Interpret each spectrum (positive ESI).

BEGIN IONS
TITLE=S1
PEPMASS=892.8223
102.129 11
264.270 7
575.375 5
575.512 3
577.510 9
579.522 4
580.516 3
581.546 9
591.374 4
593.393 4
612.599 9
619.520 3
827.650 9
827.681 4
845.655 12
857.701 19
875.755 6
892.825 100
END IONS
The ion is C56H108NO6+. What was isolated is the M+2 isotope of that ion. It comes off at 10.2 min.

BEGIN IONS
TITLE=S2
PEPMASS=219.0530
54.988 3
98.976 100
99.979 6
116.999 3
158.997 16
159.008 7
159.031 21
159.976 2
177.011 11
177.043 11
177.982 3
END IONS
Likely metal adduct ion. Confidence 0.60. It comes off at 11.2 min.

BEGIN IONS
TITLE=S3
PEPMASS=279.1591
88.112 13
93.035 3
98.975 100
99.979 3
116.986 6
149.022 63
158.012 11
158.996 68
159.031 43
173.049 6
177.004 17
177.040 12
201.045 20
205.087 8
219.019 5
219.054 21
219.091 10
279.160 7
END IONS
Probably not a sample metabolite as such: calcium adduct ion, CaC10H27N2O4+. Confidence 0.73. It comes off at 11.3 min.

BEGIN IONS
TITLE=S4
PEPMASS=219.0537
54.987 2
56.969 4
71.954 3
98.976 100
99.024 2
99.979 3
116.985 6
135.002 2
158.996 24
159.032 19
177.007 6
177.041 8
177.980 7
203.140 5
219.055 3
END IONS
Likely metal adduct ion. Confidence 0.60. It comes off at 11.5 min.

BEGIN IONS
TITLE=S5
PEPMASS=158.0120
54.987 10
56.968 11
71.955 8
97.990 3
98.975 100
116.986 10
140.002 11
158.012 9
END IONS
Likely inorganic or metal-containing ion. Confidence 0.80. It comes off at 18.1 min.

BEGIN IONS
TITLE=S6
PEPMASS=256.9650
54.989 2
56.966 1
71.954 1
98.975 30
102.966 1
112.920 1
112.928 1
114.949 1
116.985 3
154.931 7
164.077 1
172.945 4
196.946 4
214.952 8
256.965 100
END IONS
Likely inorganic or metal-containing ion. Confidence 0.80. It comes off at 18.1 min.

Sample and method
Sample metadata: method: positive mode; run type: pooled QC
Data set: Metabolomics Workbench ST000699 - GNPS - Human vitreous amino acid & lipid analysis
Keywords: Metabolomics Workbench, ST000699, MS analysis
MassIVE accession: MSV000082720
